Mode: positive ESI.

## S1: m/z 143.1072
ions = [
    (143.1070,100,"precursor"),
    (125.0956,45,"C8H13O+ (loss of H2O)"),
    (107.0860,20,"C8H11+ (loss of 2 H2O)"),
    (97.1011,7,"C7H13+ (loss of CH2O2)"),
    (85.0640,7,"C5H9O+ (loss of C3H6O)"),
    (126.0998,6),
    (98.1055,5),
    (85.0842,4),
    (97.9697,3),
    (140.0586,3),
    (115.1109,3,"C7H15O+ (loss of CO)"),
    (83.0862,3,"C6H11+ (loss of C2H4O2)"),
    (101.0635,3),
    (108.0899,3),
    (132.0385,3),
    (102.0914,3),
    (125.0603,3),
    (128.9499,3),
    (84.9540,2),
    (115.0789,2),
    (98.0661,2),
    (110.9724,2)
]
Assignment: Ion formula C8H15O2+; adduct and structure open. A better scan would help confirm this. (p = 0.98). tR 2.0 min.
Chance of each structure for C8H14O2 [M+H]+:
gamma-Octanolactone, CCCCC1CCC(=O)O1 21%
4,6-dimethyloxepan-2-one, CC1COC(=O)CC(C)C1 12%
CCCC1CCCC(=O)O1 11%
none of these 56%

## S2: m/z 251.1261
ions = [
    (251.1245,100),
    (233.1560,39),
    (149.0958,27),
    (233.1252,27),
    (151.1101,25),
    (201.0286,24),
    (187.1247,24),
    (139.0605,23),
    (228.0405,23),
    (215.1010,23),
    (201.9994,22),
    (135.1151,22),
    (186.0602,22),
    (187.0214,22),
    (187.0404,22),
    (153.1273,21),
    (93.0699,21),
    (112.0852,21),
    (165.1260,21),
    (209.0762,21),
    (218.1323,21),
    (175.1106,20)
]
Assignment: Ion formula probably C12H20NaO4+. A better scan would help confirm this. Some main peaks are unassigned, so the spectrum may be mixed. tR 2.1 min.

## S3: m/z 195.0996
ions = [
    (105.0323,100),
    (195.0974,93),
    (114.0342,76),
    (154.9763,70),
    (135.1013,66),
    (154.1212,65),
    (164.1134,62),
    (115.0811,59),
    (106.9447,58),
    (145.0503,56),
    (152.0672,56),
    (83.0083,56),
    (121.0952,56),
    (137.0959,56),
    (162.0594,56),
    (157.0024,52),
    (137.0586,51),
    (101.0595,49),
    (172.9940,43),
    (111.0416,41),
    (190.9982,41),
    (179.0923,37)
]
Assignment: No formula scored well. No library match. tR 2.1 min.

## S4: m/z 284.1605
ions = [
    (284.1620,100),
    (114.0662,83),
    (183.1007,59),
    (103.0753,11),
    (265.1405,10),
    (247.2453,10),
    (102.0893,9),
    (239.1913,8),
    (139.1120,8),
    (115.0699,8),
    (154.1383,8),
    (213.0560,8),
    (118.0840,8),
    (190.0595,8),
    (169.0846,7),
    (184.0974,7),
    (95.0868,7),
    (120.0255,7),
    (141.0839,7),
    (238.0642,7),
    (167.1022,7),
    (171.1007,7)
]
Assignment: Ranked ion formulas (unconfirmed): C13H22N3O4+ (51% of fragment height). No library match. tR 2.0 min.

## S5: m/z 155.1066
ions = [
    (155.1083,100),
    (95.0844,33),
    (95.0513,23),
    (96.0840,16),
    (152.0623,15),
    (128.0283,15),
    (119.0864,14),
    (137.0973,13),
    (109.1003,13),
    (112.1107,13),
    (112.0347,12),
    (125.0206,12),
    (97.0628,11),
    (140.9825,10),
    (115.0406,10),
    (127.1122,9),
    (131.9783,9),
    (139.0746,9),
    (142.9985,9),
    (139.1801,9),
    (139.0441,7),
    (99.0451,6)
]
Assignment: Mass differences fit CO to 127.1122, 2 H2O to 119.0864, CH2O2 to 109.1003, C2H4O2 to 95.0844. Fragments with one fitting formula: 127.1122 C8H15O+. No formula scored well. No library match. tR 2.2 min.

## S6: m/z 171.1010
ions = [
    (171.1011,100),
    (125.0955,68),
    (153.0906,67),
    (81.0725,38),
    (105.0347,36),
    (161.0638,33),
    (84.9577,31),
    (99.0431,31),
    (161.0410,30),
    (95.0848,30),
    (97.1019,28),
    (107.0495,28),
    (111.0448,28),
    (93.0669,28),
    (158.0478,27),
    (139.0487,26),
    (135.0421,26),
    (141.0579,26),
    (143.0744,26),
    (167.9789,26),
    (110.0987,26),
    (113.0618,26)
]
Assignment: Ion formula probably C9H15O3+. Some main peaks are unassigned, so the spectrum may be mixed. tR 2.1 min.

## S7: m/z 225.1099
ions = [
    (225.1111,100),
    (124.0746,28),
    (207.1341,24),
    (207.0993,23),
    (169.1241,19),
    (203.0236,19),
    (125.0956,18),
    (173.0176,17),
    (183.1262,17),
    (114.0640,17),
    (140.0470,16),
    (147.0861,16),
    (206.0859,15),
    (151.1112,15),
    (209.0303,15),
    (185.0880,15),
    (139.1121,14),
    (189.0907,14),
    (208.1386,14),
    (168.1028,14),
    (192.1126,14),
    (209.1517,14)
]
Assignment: Ion formula probably C10H18NaO4+. This spectrum alone may not be enough to confirm it. tR 2.1 min.

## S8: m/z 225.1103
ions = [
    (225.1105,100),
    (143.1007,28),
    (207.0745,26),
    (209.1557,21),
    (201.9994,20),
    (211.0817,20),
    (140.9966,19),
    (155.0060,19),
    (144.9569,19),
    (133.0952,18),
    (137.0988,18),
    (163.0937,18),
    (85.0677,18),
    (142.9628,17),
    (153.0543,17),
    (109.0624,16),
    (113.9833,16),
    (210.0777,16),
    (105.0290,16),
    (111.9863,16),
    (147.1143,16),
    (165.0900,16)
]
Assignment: Ion formula probably C10H18NaO4+. A better scan would help confirm this. Some main peaks are unassigned, so the spectrum may be mixed. tR 2.1 min.

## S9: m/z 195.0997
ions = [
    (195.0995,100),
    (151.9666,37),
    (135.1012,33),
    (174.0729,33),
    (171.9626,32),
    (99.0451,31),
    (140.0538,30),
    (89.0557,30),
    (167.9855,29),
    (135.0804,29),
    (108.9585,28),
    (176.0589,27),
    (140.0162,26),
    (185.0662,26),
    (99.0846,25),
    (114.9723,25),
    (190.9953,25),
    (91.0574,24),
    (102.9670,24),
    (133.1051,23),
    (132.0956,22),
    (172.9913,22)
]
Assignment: Ion formula probably C9H16NaO3+. A better scan would help confirm this. Some main peaks are unassigned, so the spectrum may be mixed. tR 2.1 min.

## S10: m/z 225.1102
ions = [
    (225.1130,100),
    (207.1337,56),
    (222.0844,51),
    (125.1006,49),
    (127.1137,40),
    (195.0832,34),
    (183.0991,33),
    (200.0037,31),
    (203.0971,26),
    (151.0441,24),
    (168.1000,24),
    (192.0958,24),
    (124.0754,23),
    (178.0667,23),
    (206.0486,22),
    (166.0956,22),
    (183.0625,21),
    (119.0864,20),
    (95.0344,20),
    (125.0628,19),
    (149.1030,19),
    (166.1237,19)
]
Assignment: Mass differences fit C2H2O to 183.0991, C3H6 to 183.0625. Fragments with one fitting formula: 95.0344 C3H3N4+. No formula scored well. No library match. tR 2.1 min.

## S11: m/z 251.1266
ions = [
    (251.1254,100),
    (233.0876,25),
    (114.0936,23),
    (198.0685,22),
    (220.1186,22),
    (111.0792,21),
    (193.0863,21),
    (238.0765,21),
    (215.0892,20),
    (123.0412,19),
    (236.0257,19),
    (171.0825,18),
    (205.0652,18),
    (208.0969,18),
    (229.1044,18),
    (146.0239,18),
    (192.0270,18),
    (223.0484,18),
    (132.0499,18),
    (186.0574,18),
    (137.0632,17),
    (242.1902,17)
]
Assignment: Ion formula probably C12H20NaO4+. A better scan would help confirm this. Some main peaks are unassigned, so the spectrum may be mixed. tR 2.1 min.

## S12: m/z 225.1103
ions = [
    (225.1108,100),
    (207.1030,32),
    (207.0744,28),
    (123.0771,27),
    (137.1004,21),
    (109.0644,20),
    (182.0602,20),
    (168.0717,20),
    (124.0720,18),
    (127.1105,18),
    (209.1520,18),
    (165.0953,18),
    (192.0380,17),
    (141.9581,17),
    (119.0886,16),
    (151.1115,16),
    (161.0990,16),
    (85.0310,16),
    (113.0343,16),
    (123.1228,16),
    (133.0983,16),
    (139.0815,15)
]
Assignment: Ion formula probably C10H18NaO4+. A better scan would help confirm this. Some main peaks are unassigned, so the spectrum may be mixed. tR 2.0 min.

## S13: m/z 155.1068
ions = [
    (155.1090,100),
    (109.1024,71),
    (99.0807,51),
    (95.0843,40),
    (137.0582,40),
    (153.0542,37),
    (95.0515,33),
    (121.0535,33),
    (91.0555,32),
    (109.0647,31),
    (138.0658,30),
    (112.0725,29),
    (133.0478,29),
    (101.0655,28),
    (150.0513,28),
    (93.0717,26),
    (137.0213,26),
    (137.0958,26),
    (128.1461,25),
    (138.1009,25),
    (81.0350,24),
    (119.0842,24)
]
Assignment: Mass differences fit H2O to 137.0958, C2H6O to 109.0647. No formula scored well. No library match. tR 2.2 min.

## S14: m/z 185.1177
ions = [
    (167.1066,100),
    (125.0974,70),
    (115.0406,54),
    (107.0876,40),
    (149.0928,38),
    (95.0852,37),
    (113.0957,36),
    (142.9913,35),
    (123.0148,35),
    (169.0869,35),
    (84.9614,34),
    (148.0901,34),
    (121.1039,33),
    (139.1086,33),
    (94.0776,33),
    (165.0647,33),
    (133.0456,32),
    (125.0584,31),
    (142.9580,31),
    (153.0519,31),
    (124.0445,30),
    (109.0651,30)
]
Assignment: Ion formula C10H17O3+; adduct and structure open. tR 2.2 min.

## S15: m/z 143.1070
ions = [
    (143.1071,100,"precursor"),
    (125.0963,67,"C8H13O+ (loss of H2O)"),
    (107.0853,15,"C8H11+ (loss of 2 H2O)"),
    (97.0995,9),
    (126.0981,8),
    (108.0897,6),
    (85.0649,6,"C5H9O+ (loss of C3H6O)"),
    (83.0862,4,"C6H11+ (loss of C2H4O2)"),
    (84.9595,4),
    (133.0455,3),
    (97.9716,3),
    (98.1035,3),
    (79.0535,3,"C6H7+ (loss of C2H8O2)"),
    (97.0666,3),
    (113.9598,3),
    (82.9413,3),
    (125.0615,2),
    (107.1050,2),
    (125.9970,2),
    (119.0625,2),
    (115.0743,2),
    (105.0330,2)
]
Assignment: Ion formula C8H15O2+; adduct and structure open. A better scan would help confirm this. (p = 0.98). tR 2.0 min.
Chance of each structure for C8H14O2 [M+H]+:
CCCC1CCCC(=O)O1 16%
gamma-Octanolactone, CCCCC1CCC(=O)O1 6%
6,7-dimethyloxepan-2-one, CC1CCCC(=O)OC1C 5%
none of these 73%

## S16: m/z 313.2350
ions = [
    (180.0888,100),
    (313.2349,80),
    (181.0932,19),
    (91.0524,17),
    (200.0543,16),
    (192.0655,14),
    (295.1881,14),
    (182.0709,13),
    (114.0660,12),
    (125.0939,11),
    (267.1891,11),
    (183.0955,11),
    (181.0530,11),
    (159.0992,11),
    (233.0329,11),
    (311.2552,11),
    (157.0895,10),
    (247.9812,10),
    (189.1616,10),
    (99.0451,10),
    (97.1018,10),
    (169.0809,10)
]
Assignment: Fragments with one fitting formula: 99.0451 C5H7O2+, 97.1018 C7H13+. No formula scored well. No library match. tR 2.0 min.

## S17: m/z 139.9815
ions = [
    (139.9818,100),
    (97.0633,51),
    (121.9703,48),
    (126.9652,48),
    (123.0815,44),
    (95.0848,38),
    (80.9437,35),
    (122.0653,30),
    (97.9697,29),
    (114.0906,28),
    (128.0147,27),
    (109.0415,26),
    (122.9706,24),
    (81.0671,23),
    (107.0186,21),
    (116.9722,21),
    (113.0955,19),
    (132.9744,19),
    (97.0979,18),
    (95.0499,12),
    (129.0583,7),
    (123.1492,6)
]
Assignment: Mass differences fit H2O to 121.9703, C2H2O to 97.9697. No formula scored well. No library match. tR 2.0 min.

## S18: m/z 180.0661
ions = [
    (105.0335,100,"C7H5O+ (loss of C2H5NO2)"),
    (180.0658,30,"precursor"),
    (106.0363,10),
    (135.0553,8),
    (162.0610,6),
    (171.0855,5),
    (91.0528,3),
    (163.0783,3),
    (168.0665,3),
    (78.0369,3),
    (130.0517,3),
    (133.0636,3),
    (145.0981,3),
    (96.9941,3),
    (101.0235,3),
    (162.1024,2),
    (97.0983,2),
    (141.0131,2),
    (152.0377,2),
    (162.0858,2),
    (147.0419,2),
    (85.0310,2)
]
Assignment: Ion formula C9H10NO3+; adduct and structure open. A better scan would help confirm this. (p = 0.98). tR 2.0 min.

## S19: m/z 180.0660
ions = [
    (105.0331,100,"C7H5O+ (loss of C2H5NO2)"),
    (180.0657,30,"precursor"),
    (106.0356,11),
    (135.0553,7),
    (162.0563,4),
    (171.0873,3),
    (124.0368,3),
    (134.0573,3),
    (128.0687,3),
    (157.9728,2),
    (163.0488,2)
]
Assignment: Ion formula C9H10NO3+; adduct and structure open. A better scan would help confirm this. (p = 0.94). tR 2.0 min.

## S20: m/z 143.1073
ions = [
    (143.1068,100,"precursor"),
    (125.0961,47,"C8H13O+ (loss of H2O)"),
    (97.1016,20,"C7H13+ (loss of CH2O2)"),
    (126.1007,12),
    (107.0861,10,"C8H11+ (loss of 2 H2O)"),
    (85.0629,5),
    (125.0694,4),
    (108.0907,4),
    (125.9871,4),
    (129.0470,3),
    (81.0725,3),
    (118.9628,3),
    (121.1016,3),
    (83.0885,3),
    (97.0627,3),
    (119.0604,3),
    (83.0481,3,"C5H7O+ (loss of C3H8O)"),
    (84.9632,3),
    (98.1044,3),
    (115.0789,3),
    (115.1121,3,"C7H15O+ (loss of CO)"),
    (86.0736,3)
]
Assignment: Ion C8H15O2+, likely [M+H]+ of C8H14O2; structure open. A better scan would help confirm this. (p = 0.83). tR 2.0 min.
Chance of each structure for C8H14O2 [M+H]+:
CCCC1CCCC(=O)O1 21%
4,6-dimethyloxepan-2-one, CC1COC(=O)CC(C)C1 7%
gamma-Octanolactone, CCCCC1CCC(=O)O1 5%
none of these 67%

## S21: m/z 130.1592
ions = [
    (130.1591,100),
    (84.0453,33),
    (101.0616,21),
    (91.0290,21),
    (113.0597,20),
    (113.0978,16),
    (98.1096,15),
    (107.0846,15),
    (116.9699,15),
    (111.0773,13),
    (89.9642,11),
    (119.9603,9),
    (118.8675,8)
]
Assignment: Ion formula probably C8H20N+. tR 2.1 min.

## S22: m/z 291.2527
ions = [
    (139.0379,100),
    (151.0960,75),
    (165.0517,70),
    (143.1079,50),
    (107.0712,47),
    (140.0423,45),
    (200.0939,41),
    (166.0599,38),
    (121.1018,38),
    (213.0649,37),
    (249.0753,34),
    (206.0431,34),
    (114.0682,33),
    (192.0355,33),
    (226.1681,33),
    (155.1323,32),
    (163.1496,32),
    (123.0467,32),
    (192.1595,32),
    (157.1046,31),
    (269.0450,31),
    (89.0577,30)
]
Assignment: Fragments with one fitting formula: 107.0712 C4H11O3+. No formula scored well. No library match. tR 2.2 min.

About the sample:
Listed for the study as a whole: Homo sapiens, environmental samples
Instrument: maXis
Preparation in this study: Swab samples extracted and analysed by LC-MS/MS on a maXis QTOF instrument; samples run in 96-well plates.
This injection: material: house floor surface
Dataset: Amazon skin and environmental samples
